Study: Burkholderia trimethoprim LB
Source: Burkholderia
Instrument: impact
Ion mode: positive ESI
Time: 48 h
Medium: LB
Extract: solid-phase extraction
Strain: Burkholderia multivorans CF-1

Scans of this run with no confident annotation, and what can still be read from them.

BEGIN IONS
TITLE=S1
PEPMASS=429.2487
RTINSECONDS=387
70.0657 6 C4H8N+
84.0809 9 C5H10N+
86.0965 20 C5H12N+
116.0702 11 C5H10NO2+
128.0706 6 C6H10NO2+
130.0654 12 C9H8N+
130.0861 4 C6H12NO2+
132.0808 8 C9H10N+
144.0807 27 C10H10N+
157.0759 13 C10H9N2+
158.0835 59 C10H10N2+•
159.0886 10
170.0862 6
171.0914 47 C11H11N2+
172.0940 7
181.0943 5
182.1143 4 C5H16N3O4+
185.0915 5 C8H13N2O3+
199.0865 7 C12H11N2O+
210.1278 8 C15H16N+
227.1543 56 C15H19N2+
228.1569 11
298.1758 68 C14H24N3O4+ (loss of C9H9N)
299.1795 8
312.1704 15 C18H22N3O2+ (loss of C5H11NO2)
316.1657 20 C17H22N3O3+ (loss of C6H11NO)
317.1691 5
429.2492 100 C23H33N4O4+ precursor
END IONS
C23H33N4O4+; most likely C23H32N4O4 as [M+H]+. No structure assigned. Confidence 0.84.

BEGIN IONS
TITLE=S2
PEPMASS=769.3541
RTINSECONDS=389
70.0654 4 C4H8N+
107.0490 3 C7H7O+
116.0706 4 C5H10NO2+
217.1352 5
263.1402 4 C17H20NaO+
356.2220 4 C22H30NO3+
360.1921 8
672.2955 7
769.3509 100 C39H50N6NaO9+ precursor
END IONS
C39H50N6NaO9+; most likely C39H50N6O9 as [M+Na]+. No structure assigned. Another ion of the same compound would help confirm this. Confidence 0.74.

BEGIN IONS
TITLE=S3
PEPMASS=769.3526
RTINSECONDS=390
70.0648 5 C4H8N+
116.0708 4 C5H10NO2+
263.1391 5 C14H19N2O3+
356.2214 5 C22H30NO3+
360.1914 8 C19H26N3O4+
602.2584 3
626.2991 6
672.3021 10
767.4520 5
769.3517 100 C39H50N6NaO9+ precursor
END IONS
C39H50N6NaO9+; most likely C39H50N6O9 as [M+Na]+. No structure assigned. Another ion of the same compound would help confirm this. Confidence 0.83.

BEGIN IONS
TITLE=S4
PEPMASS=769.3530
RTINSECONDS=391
70.0655 5 C4H8N+
183.1466 3 C8H20N2NaO+
229.1237 5
263.1375 4 C12H17N5O2+•
356.2215 5 C22H30NO3+
360.1913 8 C19H26N3O4+
672.2996 8 C34H43N5NaO8+ (loss of C5H7NO)
767.4463 6
769.3517 100 C39H50N6NaO9+ precursor
END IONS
C39H50N6NaO9+; most likely C39H50N6O9 as [M+Na]+. No structure assigned. Another ion of the same compound would help confirm this. Confidence 0.85.

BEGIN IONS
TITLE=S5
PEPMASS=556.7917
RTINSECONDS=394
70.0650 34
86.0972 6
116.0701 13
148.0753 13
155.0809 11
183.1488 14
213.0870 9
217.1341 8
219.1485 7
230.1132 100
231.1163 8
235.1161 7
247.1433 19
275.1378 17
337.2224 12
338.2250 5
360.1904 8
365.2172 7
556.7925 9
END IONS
By mass alone: 155.0809 C7H11N2O2+, 116.0701 C5H10NO2+, 70.0650 C4H8N+. Commonly read as 70.0650 (proline immonium), though other structures fit. No formula scored well. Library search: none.

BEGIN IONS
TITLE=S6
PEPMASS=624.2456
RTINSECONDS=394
70.0651 13 C4H8N+
116.0696 6 C5H10NO2+
183.1499 3 C10H19N2O+
229.1516 3 C9H22N2NaO3+
230.1123 3
285.1208 9 C14H18N2NaO3+
380.1238 14
382.1740 8
476.2501 5
481.1895 12 C25H29N4O4S+ (loss of C4H10NNaO3)
482.1925 4
527.1929 22 C24H32N4NaO6S+ (loss of C5H7NO)
528.1987 5
622.0282 37
624.2447 100 C29H39N5NaO7S+ precursor
END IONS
C29H39N5NaO7S+; most likely C29H39N5O7S as [M+Na]+. No structure assigned. Confidence 0.95.

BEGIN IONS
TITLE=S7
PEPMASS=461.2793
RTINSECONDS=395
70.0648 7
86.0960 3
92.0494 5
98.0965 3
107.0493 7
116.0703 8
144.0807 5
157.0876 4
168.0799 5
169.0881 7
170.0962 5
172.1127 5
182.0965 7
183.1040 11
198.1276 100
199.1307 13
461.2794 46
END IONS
By mass alone: 170.0962 C12H12N+, 116.0703 C5H10NO2+, 107.0493 C7H7O+, 70.0648 C4H8N+. No formula scored well. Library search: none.

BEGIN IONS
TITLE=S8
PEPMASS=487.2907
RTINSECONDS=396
70.0652 39 C4H8N+
98.0966 4 C6H12N+
105.0697 18 C8H9+
116.0704 5 C5H10NO2+
120.0805 4 C8H10N+
127.0864 5 C6H11N2O+
129.0694 3
132.0808 72 C9H10N+
133.0840 6
155.0823 4
160.0760 4 C10H10NO+
188.1432 94 C13H18N+
189.1025 6 C11H13N2O+
189.1466 13
215.1389 94 C10H19N2O3+
216.1415 12
217.1696 5 C14H21N2+
229.1335 44 C14H17N2O+
230.1363 6
245.1644 39 C15H21N2O+
246.1677 6
257.1288 6 C15H17N2O2+
272.1608 3
273.1590 31 C16H21N2O2+
274.1638 5
374.2072 17 C20H28N3O4+ (loss of C6H11NO)
375.2093 4
487.2908 100 C26H39N4O5+ precursor
END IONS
C26H39N4O5+; most likely C26H38N4O5 as [M+H]+. No structure assigned. Confidence 0.76.

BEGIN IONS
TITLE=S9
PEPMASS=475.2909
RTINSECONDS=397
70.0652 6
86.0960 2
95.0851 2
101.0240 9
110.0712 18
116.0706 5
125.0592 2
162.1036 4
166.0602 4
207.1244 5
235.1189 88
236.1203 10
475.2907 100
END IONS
By mass alone: 116.0706 C5H10NO2+, 110.0712 C5H8N3+, 70.0652 C4H8N+. Commonly read as 110.0712 (histidine immonium), though other structures fit. No formula scored well. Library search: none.

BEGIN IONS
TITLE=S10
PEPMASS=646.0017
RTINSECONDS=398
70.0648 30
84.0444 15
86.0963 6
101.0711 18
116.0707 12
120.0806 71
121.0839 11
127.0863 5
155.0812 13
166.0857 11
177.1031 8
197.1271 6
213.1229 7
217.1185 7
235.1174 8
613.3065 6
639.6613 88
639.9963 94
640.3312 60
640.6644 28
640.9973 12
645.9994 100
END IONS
By mass alone: 155.0812 C7H11N2O2+, 120.0806 C8H10N+, 116.0707 C5H10NO2+, 101.0711 C4H9N2O+, 86.0963 C5H12N+, 84.0444 C4H6NO+, 70.0648 C4H8N+. Commonly read as 120.0806 (phenylalanine immonium), 84.0444 (glutamate or glutamine fragment), 70.0648 (proline immonium), though other structures fit. No formula scored well. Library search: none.

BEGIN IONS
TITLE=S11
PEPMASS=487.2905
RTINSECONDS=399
70.0652 43 C4H8N+
98.0964 4 C6H12N+
105.0699 21 C8H9+
116.0703 9 C5H10NO2+
120.0805 4
127.0869 7 C6H11N2O+
132.0808 80 C9H10N+
133.0841 9
146.0965 4 C10H12N+
155.0819 4 C7H11N2O2+
160.0763 3
169.1336 4
188.1435 98 C13H18N+
189.1025 6 C11H13N2O+
189.1468 13
215.1392 98 C10H19N2O3+
216.1419 9
217.1705 7 C14H21N2+
229.1338 48 C14H17N2O+
230.1366 10
245.1653 39 C15H21N2O+
246.1686 6
257.1286 6 C15H17N2O2+
273.1601 36 C16H21N2O2+
274.1645 5
374.2080 21 C20H28N3O4+ (loss of C6H11NO)
375.2115 4
487.2920 100 C26H39N4O5+ precursor
END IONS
C26H39N4O5+; most likely C26H38N4O5 as [M+H]+. No structure assigned. Confidence 0.76.

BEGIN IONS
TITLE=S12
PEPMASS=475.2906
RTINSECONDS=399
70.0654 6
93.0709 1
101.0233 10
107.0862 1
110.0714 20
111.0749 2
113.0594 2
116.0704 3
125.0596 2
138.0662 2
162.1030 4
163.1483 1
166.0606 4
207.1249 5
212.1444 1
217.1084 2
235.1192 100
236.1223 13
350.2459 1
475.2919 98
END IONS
By mass alone: 110.0714 C5H8N3+, 101.0233 C4H5O3+, 70.0654 C4H8N+. Commonly read as 110.0714 (histidine immonium), though other structures fit. No formula scored well. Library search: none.

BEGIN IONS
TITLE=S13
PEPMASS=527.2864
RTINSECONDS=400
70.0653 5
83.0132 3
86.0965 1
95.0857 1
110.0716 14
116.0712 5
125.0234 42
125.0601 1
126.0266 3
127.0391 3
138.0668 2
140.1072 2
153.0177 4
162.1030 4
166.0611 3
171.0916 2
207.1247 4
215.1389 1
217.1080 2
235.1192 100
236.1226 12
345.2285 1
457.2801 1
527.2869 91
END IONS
By mass alone: 125.0234 C6H5O3+, 110.0716 C5H8N3+. No formula scored well. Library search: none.

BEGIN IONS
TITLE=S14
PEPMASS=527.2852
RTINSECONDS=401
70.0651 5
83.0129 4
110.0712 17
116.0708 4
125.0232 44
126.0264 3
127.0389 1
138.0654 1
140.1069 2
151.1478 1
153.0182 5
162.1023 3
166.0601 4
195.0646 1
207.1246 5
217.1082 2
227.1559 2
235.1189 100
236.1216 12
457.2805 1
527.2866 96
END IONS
By mass alone: 125.0232 C6H5O3+, 110.0712 C5H8N3+. Commonly read as 110.0712 (histidine immonium), though other structures fit. No formula scored well. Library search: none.

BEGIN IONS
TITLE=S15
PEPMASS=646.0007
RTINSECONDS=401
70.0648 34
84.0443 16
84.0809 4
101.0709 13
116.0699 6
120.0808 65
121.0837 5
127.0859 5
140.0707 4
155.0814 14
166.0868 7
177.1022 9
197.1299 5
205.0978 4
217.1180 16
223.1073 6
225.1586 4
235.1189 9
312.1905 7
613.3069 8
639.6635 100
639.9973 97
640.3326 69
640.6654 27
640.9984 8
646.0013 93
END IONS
By mass alone: 155.0814 C7H11N2O2+, 120.0808 C8H10N+, 116.0699 C5H10NO2+, 101.0709 C4H9N2O+, 84.0443 C4H6NO+, 70.0648 C4H8N+. Commonly read as 120.0808 (phenylalanine immonium), 84.0443 (glutamate or glutamine fragment), 70.0648 (proline immonium), though other structures fit. No formula scored well. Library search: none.

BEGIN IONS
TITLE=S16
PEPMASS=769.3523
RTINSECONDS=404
70.0647 3 C4H8N+
107.0486 2 C7H7O+
213.1244 3 C13H18NaO+
217.1333 4 C13H17N2O+
263.1390 4 C14H19N2O3+
360.1952 4 C24H26NO2+
396.2119 8 C19H30N3O6+
398.1680 4
672.2969 9
769.3516 100 C39H50N6NaO9+ precursor
END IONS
C39H50N6NaO9+; most likely C39H50N6O9 as [M+Na]+. No structure assigned. Class: Polypeptides. Another ion of the same compound would help confirm this. Confidence 0.85.

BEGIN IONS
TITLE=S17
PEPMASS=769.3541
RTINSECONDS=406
70.0649 3
147.0766 2
217.1335 3
233.1230 3
360.1916 2
396.2104 100 C17H31N3NaO6+
397.2139 21
672.2985 5 C34H43N5NaO8+ (loss of C5H7NO)
767.4433 4
769.3511 55 C39H50N6NaO9+ precursor
END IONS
Ion formula probably C39H50N6NaO9+. Another ion of the same compound would help confirm this. Confidence 0.53.

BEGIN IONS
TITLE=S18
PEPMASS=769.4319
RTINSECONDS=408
70.0650 1
217.1327 2
268.0906 1
339.1865 1
360.1919 2
396.2105 100 C17H31N3NaO6+
397.2148 20
398.2159 3
672.3030 2
END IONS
C34H62N6NaO12+; most likely C17H31N3O6 as [2M+Na]+. No structure assigned. Another ion of the same compound would help confirm this. Confidence 0.84.

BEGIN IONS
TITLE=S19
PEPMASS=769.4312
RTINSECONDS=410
70.0654 2
217.1348 2
245.1286 1
268.0893 2
339.1887 2
360.1918 1
396.2102 100 C17H31N3NaO6+
397.2133 18
398.1677 2
398.2156 3
672.2980 4
END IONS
C34H62N6NaO12+; most likely C17H31N3O6 as [2M+Na]+. No structure assigned. Another ion of the same compound would help confirm this. Confidence 0.90.
